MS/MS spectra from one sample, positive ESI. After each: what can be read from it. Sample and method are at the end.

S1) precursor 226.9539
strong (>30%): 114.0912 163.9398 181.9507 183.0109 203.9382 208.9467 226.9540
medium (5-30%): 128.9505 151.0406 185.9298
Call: Likely inorganic or metal-containing ion. (p = 0.80). It comes off at 0.9 min.

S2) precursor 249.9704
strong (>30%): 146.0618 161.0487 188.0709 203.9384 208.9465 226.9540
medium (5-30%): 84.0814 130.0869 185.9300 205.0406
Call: Likely inorganic or metal-containing ion. (p = 0.80). It comes off at 1.0 min.

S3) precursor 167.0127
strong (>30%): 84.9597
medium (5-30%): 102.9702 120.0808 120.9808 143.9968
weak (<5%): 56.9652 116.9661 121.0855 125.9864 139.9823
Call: Reads as calcium adduct ion (CaC5H7N2O2+). (p = 0.86). It comes off at 1.0 min.

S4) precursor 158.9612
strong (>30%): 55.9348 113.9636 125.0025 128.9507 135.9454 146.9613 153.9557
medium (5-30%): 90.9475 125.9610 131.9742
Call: Likely inorganic or metal-containing ion. (p = 0.80). It comes off at 0.9 min.

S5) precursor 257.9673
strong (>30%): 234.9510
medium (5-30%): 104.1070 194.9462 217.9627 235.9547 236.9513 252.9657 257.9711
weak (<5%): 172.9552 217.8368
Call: Likely inorganic or metal-containing ion. (p = 0.80). It comes off at 1.0 min.

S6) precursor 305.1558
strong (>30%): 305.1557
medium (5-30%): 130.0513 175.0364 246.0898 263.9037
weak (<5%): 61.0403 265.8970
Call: Ion formula C12H26NaO7+; adduct and structure open. Another ion of the same compound would help confirm this. It comes off at 0.9 min.

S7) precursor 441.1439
strong (>30%): 108.0442 [C6H6NO+] 124.0868 [C6H10N3+ (*Nc1nc(C)cc(C)n1)] 204.0436 441.1434 [precursor]
medium (5-30%): 85.0291 [C4H5O2+] 94.0649 [C6H8N+] 124.0405 [C6H6NO2+] 156.0126 [C6H6NO2S+] 254.1052 [C9H20NO5S+] 279.0921 [C12H15N4O2S+ (*Nc1ccc(S(=O)(=O)Nc2nc(C)cc(C)n2)cc1)]
Call: Likely Cc1cc(C)nc(NS(=O)(=O)c2ccc(NC3OC(CO)C(O)C(O)C3O)cc2)n1 (C18H24N4O7S, [M+H]+). Class: Benzene and substituted derivatives. (p = 0.72). It comes off at 1.0 min.
Possible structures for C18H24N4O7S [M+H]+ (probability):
72% Cc1cc(C)nc(NS(=O)(=O)c2ccc(NC3OC(CO)C(O)C(O)C3O)cc2)n1
28% none of these

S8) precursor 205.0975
strong (>30%): 146.0600 [C9H8NO+ loss of C2H5NO] 188.0706 [C11H10NO2+ loss of NH3]
medium (5-30%): 60.0447 [C2H6NO+] 118.0651 [C8H8N+ loss of C3H5NO2] 144.0807 [C10H10N+ loss of CH3NO2] 147.0635 159.0936 163.9400 181.9507 189.0740
Call: Tentatively Tryptophan, NC(Cc1c[nH]c2ccccc12)C(=O)O (C11H12N2O2, [M+H]+). Class: Indoles and derivatives. This scan alone may not settle the call. (p = 0.59). It comes off at 1.0 min.
Possible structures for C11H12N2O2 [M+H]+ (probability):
59% Tryptophan, NC(Cc1c[nH]c2ccccc12)C(=O)O
3% 2-(1H-indol-3-ylmethylamino)acetic acid, O=C(O)CNCc1c[nH]c2ccccc12
38% none of these

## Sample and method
Sample origin: Homo sapiens
Mass spectrometer: Q Exactive
Preparation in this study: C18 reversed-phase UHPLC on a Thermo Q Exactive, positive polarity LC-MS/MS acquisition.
Method: C18 RP-UHPLC, positive mode, Q Exactive
Material: blood plasma
Dataset: ONR HumanStudy
MassIVE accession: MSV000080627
